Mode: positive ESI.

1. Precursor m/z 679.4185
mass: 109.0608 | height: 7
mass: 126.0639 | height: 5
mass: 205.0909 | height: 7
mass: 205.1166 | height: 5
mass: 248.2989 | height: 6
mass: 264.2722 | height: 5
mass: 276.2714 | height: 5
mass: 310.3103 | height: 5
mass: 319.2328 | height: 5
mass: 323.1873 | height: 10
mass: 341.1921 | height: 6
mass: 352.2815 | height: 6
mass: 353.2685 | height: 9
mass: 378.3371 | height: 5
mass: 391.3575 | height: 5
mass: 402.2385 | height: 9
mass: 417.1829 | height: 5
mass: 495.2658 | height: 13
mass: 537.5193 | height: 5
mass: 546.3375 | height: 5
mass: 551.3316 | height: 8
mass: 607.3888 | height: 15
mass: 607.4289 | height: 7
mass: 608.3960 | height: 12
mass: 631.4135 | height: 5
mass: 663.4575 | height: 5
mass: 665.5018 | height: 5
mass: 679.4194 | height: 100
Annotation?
Best ion formula, uncertain: C39H60NaO8+. This ion alone may not settle the call. Retention time: 8.5 min.

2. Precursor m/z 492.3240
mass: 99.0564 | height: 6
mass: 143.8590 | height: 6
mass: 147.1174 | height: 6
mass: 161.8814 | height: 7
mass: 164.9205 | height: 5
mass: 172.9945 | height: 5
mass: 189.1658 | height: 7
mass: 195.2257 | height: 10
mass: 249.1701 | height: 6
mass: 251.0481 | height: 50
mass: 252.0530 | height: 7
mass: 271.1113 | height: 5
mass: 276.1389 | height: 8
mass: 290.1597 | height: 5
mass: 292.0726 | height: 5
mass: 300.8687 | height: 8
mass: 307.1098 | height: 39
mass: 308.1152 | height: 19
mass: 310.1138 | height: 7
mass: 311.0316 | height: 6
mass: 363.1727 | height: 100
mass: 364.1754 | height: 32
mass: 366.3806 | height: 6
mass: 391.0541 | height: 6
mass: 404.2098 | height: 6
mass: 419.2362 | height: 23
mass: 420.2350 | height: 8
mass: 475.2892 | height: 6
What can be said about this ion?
Tentatively bis(2,4-ditert-butylphenyl) hydrogen phosphate, CC(C)(C)c1ccc(OP(=O)(O)Oc2ccc(C(C)(C)C)cc2C(C)(C)C)c(C(C)(C)C)c1 (C28H43O4P, [M+NH4]+). Likely class: Organic phosphoric acids and derivatives. Retention time: 8.2 min.
Fragment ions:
  147.1174: C11H15+
  271.1113: C13H20O4P+
  307.1098: C16H20O4P+
  363.1727: C20H28O4P+
  419.2362: C24H36O4P+
Structure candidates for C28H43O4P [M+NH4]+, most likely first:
  bis(2,4-ditert-butylphenyl) hydrogen phosphate, CC(C)(C)c1ccc(OP(=O)(O)Oc2ccc(C(C)(C)C)cc2C(C)(C)C)c(C(C)(C)C)c1 58%
  bis(2,6-ditert-butylphenyl) hydrogen phosphate, CC(C)(C)c1cccc(C(C)(C)C)c1OP(=O)(O)Oc1c(C(C)(C)C)cccc1C(C)(C)C 4%
  bis(3,5-ditert-butylphenyl) hydrogen phosphate, CC(C)(C)c1cc(OP(=O)(O)Oc2cc(C(C)(C)C)cc(C(C)(C)C)c2)cc(C(C)(C)C)c1 3%
  none of these 35%

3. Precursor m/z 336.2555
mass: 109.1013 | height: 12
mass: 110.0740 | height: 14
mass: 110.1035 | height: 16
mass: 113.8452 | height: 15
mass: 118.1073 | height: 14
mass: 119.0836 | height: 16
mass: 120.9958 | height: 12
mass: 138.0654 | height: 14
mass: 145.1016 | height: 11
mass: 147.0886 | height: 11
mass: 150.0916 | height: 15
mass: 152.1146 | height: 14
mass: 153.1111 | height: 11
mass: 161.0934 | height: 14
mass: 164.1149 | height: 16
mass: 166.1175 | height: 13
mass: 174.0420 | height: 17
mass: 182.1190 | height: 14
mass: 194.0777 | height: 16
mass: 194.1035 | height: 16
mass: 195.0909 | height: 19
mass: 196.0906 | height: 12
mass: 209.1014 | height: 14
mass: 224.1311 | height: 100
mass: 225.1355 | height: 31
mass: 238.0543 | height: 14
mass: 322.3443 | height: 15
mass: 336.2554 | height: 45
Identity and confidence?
Best ion formula, uncertain: C20H34NO3+. Some main peaks are unassigned, so the spectrum may be mixed. Retention time: 8.4 min.

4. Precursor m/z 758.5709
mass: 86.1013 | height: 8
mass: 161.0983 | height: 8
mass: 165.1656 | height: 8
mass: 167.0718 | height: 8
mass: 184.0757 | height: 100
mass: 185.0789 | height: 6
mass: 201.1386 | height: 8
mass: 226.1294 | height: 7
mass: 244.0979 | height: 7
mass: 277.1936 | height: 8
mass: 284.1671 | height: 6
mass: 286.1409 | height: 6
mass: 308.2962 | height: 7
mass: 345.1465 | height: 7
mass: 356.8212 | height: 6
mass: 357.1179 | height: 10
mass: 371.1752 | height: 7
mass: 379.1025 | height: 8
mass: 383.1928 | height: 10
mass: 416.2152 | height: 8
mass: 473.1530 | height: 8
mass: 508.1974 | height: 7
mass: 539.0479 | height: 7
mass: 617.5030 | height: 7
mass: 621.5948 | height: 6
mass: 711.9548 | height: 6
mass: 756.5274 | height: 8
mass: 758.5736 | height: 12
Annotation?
C42H81NO8P+; most likely C42H80NO8P as [M+H]+. No structure assigned. Likely class: Glycerophospholipids. Retention time: 7.0 min.
Fragment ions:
  184.0757: C12H10NO+
  244.0979: C14H14NO3+
  286.1409: C10H25NO6P+
  308.2962: C20H38NO+
  371.1752: C22H28O3P+
  758.5736: C42H81NO8P+ precursor

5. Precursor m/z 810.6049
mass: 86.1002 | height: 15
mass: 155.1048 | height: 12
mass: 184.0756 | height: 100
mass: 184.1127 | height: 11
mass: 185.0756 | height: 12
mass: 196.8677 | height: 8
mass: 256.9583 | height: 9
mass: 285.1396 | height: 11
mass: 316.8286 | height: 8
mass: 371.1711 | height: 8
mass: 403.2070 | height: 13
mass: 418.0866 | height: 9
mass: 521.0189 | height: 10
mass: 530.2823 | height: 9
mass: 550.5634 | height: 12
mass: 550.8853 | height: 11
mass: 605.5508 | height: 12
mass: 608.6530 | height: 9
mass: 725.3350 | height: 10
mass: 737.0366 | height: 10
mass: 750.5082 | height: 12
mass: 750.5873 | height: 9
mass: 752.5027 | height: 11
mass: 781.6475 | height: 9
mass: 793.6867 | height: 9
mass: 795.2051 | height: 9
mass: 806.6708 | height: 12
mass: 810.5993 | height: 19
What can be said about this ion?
Probably PC 38:4, C46H84NO8P, as [M+H]+. Retention time: 7.5 min.
Fragment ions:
  184.0756: C12H10NO+
  184.1127: C13H14N+
  605.5508: C39H73O4+
  810.5993: C46H85NO8P+ precursor

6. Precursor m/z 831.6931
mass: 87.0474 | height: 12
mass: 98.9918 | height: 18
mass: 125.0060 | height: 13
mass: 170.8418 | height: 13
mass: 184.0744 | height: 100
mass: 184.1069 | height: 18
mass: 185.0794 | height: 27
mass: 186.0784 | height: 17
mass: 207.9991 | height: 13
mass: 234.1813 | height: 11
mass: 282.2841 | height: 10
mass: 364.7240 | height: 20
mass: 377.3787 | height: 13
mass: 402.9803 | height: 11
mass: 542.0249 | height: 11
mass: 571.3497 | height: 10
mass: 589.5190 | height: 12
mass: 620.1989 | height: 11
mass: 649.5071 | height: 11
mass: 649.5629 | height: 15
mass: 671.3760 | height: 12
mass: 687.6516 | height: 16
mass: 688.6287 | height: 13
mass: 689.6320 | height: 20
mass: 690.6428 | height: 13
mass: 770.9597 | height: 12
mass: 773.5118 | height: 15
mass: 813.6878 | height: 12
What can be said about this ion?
Best ion formula, uncertain: C47H96N2O7P+. Retention time: 7.9 min.

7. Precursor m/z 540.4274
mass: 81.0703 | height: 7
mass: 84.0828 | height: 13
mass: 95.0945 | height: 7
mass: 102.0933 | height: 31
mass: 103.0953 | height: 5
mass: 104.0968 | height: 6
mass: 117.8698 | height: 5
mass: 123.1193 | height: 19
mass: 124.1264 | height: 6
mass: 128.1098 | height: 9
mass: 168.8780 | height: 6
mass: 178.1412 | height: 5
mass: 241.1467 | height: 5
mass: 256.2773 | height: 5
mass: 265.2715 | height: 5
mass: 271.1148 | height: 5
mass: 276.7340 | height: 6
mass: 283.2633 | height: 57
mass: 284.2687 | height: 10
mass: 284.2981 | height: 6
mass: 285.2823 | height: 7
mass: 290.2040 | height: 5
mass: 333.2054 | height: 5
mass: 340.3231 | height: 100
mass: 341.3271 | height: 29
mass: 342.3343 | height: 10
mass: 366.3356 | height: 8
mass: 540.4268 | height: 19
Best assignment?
C31H58NO6+; most likely C31H57NO6 as [M+H]+. No structure assigned. Retention time: 7.8 min.
Fragment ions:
  81.0703: C6H9+
  283.2633: C18H35O2+
  340.3231: C21H42NO2+
  342.3343: C21H44NO2+
  366.3356: C23H44NO2+
  540.4268: C31H58NO6+ precursor
Structure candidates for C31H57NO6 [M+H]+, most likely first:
  CCCCCCCCCCCCCCCC(=O)OCCN1C(C)(C)CC(OC(=O)CCC(=O)O)CC1(C)C (in silico) 23%
  none of these 77%

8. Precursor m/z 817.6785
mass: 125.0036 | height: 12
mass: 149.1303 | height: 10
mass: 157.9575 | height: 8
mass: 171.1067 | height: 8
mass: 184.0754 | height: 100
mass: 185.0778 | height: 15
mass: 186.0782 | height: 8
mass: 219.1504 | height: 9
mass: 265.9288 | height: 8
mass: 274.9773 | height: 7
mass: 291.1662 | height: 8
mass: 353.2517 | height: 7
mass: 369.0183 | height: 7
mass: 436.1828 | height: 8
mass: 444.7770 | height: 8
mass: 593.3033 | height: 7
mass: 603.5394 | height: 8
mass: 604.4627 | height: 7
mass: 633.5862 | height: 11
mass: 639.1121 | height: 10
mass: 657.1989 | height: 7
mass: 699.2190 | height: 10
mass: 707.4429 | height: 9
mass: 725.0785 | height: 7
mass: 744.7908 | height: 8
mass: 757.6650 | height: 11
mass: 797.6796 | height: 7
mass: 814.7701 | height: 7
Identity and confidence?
Probably PC O-38:2, C46H90NO7P, as [M+NH4]+. Retention time: 7.0 min.
Fragment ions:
  184.0754: C12H10NO+
  633.5862: C41H77O4+

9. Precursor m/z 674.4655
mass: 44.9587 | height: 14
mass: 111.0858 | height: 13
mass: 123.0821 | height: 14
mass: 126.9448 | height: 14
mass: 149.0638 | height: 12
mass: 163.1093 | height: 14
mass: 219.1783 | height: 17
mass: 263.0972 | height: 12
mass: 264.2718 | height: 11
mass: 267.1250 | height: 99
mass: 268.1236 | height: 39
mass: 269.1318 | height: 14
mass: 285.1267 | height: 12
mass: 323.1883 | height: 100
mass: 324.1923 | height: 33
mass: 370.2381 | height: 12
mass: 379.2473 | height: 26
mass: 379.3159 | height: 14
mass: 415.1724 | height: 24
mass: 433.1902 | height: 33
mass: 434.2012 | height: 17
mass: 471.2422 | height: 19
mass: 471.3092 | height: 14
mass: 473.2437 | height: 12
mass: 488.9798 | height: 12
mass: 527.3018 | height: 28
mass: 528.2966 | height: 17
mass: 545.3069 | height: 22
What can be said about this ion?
Best ion formula, uncertain: C39H64NO8+. This ion alone may not settle the call. Retention time: 8.5 min.
Fragment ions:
  285.1267: C21H17O+
  370.2381: C23H32NO3+
  379.2473: C22H35O5+
  471.3092: C29H43O5+
  545.3069: C31H45O8+

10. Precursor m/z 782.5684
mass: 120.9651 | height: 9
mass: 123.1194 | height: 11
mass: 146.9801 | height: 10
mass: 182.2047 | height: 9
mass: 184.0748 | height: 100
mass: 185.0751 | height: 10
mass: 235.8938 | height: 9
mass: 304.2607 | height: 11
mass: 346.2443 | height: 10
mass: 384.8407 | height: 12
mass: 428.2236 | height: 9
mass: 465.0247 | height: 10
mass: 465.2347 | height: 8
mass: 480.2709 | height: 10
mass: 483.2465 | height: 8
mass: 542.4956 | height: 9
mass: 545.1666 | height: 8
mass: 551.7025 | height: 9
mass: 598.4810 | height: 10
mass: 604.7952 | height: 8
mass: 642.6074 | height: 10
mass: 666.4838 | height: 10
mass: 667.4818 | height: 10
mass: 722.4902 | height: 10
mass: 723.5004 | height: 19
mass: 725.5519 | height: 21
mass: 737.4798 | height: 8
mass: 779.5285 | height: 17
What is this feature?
Probably PC 36:4, C44H80NO8P, as [M+H]+. Retention time: 7.6 min.
Fragment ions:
  480.2709: C22H43NO8P+
  542.4956: C36H64NO2+
  666.4838: C38H69NO6P+
  667.4818: C42H68O4P+
  723.5004: C41H72O8P+
  725.5519: C42H78O7P+

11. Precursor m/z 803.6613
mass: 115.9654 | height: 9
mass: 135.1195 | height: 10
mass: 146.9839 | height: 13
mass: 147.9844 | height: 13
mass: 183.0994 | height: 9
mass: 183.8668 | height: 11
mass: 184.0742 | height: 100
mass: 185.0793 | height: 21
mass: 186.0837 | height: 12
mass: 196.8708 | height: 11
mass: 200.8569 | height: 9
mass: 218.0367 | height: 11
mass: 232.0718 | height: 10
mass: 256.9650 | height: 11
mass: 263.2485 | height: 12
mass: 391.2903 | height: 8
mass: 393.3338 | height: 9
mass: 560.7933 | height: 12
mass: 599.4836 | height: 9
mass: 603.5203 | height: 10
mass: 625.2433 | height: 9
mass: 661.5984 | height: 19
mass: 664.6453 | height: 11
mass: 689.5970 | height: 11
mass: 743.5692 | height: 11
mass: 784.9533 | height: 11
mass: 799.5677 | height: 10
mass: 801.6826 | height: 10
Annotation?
Best ion formula, uncertain: C45H92N2O7P+. Retention time: 7.9 min.
Fragment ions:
  146.9839: C4H4O4P+
  232.0718: C9H15NO4P+

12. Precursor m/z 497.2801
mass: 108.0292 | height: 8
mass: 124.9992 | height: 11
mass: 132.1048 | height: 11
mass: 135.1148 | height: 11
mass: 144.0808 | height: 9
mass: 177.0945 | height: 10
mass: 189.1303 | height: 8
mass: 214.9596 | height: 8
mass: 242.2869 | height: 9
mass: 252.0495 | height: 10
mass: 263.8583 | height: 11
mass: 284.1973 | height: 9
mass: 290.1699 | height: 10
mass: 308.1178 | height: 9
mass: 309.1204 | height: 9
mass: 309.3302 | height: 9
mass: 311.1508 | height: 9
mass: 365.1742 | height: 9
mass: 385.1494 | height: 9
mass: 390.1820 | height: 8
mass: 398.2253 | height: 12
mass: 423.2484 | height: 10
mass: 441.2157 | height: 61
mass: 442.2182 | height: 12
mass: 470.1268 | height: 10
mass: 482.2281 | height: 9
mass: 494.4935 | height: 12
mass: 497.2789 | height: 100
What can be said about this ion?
Best ion formula, uncertain: C28H43NaO4P+. This ion alone may not settle the call. Retention time: 8.2 min.

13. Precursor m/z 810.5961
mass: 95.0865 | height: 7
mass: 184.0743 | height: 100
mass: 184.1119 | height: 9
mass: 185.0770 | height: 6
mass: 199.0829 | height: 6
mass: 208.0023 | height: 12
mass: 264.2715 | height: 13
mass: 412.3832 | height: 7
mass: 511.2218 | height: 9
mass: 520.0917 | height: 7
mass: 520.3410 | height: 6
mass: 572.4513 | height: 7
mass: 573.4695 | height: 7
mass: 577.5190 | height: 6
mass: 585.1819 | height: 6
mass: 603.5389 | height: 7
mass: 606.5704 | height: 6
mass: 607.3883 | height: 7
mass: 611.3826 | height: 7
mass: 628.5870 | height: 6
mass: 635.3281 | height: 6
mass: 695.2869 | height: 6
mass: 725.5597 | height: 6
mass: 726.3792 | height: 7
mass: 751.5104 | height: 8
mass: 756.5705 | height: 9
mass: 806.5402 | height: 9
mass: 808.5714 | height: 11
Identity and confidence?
Probably PC 38:4, C46H84NO8P, as [M+H]+. Retention time: 8.0 min.
Fragment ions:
  95.0865: C7H11+
  184.1119: C13H14N+
  520.3410: C26H51NO7P+
  577.5190: C37H69O4+
  603.5389: C39H71O4+
  756.5705: C46H79NO5P+

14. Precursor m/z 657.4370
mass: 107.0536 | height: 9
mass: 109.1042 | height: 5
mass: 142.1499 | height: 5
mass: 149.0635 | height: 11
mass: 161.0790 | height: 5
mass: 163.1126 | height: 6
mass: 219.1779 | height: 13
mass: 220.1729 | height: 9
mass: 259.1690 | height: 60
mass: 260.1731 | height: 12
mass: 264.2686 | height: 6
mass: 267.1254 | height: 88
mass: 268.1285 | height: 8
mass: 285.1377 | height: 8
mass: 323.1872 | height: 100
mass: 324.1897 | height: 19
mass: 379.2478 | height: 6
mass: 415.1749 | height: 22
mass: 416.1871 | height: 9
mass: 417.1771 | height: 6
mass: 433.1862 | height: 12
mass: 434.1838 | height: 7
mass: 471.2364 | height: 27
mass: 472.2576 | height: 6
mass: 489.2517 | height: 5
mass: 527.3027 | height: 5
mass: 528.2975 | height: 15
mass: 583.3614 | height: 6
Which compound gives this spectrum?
Best ion formula, uncertain: C39H61O8+. This scan alone may not settle the call. Retention time: 8.5 min.
Fragment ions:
  163.1126: C11H15O+
  259.1690: C17H23O2+
  323.1872: C18H27O5+
  379.2478: C22H35O5+
  415.1749: C23H27O7+
  433.1862: C23H29O8+
  471.2364: C27H35O7+
  489.2517: C27H37O8+
  527.3027: C31H43O7+
  583.3614: C35H51O7+
Structure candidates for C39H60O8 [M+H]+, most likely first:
  CC(C)(C)c1cc(CCC(=O)OCC(CO)(CO)COC(=O)CCc2cc(C(C)(C)C)c(O)c(C(C)(C)C)c2)cc(C(C)(C)C)c1O 24%
  CC(C)(C)c1cc(CCC(=O)OCC(C)(COC(=O)CCc2cc(C(C)(C)C)c(O)c(C(C)(C)C)c2)C(O)O)cc(C(C)(C)C)c1O 8%
  none of these 68%

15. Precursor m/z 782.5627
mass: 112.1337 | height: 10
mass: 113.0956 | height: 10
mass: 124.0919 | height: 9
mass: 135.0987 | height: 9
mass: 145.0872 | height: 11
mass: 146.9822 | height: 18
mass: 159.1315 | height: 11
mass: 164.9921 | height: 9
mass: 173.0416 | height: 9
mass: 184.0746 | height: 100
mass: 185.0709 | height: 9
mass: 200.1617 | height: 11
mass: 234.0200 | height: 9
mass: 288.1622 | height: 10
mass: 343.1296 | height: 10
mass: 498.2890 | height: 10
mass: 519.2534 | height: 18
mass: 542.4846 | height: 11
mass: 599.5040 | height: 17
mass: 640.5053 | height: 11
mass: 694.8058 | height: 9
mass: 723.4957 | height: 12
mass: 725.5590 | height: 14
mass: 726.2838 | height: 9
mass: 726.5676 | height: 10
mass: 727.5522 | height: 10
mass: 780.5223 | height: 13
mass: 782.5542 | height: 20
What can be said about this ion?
Ion formula C44H81NO8P+; adduct and structure open. This scan alone may not settle the call. Retention time: 8.1 min.
Fragment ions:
  113.0956: C7H13O+
  145.0872: C7H13O3+
  343.1296: C16H24O6P+
  599.5040: C39H67O4+
  640.5053: C37H71NO5P+
  723.4957: C41H72O8P+

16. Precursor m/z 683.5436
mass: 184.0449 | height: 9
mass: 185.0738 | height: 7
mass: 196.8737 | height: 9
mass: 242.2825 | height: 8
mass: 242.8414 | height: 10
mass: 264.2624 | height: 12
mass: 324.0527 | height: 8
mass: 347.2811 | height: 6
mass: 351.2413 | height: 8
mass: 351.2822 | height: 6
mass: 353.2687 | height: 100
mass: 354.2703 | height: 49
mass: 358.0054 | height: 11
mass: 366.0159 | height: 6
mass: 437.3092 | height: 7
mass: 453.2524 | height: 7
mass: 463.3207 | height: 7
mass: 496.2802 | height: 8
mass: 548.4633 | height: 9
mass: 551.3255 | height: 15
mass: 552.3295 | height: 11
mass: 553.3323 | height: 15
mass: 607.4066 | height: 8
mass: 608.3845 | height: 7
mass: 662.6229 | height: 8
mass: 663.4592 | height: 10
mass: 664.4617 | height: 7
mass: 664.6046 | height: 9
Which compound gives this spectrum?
Ion formula C38H76NaO8+; adduct and structure open. This scan alone may not settle the call. Some main peaks are unassigned, so the spectrum may be mixed. Retention time: 8.4 min.

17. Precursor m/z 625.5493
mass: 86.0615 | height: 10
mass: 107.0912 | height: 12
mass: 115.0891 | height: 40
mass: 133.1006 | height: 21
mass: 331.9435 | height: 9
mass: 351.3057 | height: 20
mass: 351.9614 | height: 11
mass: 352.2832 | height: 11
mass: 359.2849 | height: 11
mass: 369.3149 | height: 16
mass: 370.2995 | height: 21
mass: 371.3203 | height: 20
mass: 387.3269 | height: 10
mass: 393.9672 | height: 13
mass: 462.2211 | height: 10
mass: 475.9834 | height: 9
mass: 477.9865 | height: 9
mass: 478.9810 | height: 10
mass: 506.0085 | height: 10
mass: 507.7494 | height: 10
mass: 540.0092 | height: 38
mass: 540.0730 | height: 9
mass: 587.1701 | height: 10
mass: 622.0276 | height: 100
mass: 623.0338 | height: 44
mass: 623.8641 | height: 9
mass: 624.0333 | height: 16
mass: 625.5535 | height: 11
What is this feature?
Ion formula C37H73N2O5+; adduct and structure open. This scan alone may not settle the call. Some main peaks are unassigned, so the spectrum may be mixed. Retention time: 8.2 min.

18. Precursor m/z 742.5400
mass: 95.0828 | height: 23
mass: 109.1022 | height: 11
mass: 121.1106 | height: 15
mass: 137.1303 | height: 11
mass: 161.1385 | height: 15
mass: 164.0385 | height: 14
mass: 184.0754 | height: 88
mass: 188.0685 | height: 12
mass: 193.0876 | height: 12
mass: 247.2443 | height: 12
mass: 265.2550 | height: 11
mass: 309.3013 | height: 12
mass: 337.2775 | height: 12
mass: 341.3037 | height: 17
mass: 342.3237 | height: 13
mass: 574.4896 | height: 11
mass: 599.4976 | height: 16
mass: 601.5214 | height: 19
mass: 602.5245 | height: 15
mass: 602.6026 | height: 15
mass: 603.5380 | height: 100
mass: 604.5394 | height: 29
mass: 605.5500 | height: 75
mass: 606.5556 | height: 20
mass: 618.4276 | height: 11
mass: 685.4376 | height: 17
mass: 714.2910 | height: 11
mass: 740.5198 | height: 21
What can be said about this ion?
Best ion formula, uncertain: C41H77NO8P+. Retention time: 8.7 min.
Fragment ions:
  109.1022: C8H13+
  184.0754: C12H10NO+
  188.0685: C4H15NO5P+
  193.0876: C11H13O3+
  265.2550: C18H33O+
  341.3037: C21H41O3+
  601.5214: C39H69O4+
  602.5245: C35H73NO4P+
  603.5380: C39H71O4+
  605.5500: C39H73O4+

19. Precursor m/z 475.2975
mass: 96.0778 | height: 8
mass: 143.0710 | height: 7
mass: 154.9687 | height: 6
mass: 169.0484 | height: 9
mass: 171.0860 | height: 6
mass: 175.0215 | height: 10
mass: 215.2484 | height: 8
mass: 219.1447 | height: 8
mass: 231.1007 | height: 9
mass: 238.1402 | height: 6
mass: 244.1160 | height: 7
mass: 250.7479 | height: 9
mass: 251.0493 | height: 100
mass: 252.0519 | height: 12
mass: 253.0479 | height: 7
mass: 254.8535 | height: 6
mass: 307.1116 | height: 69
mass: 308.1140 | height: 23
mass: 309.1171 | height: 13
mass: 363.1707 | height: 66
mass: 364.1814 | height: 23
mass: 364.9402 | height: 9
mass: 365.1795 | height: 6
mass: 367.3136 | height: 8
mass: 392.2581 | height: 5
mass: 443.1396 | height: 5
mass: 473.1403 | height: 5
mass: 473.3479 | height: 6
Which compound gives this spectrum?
Best ion formula, uncertain: C28H44O4P+. Retention time: 8.1 min.

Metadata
Instrument: maXis
Study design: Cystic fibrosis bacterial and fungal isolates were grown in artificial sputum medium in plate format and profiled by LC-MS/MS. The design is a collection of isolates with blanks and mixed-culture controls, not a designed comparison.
Run type: blank
Project: CF Strains ASM Media
Accession: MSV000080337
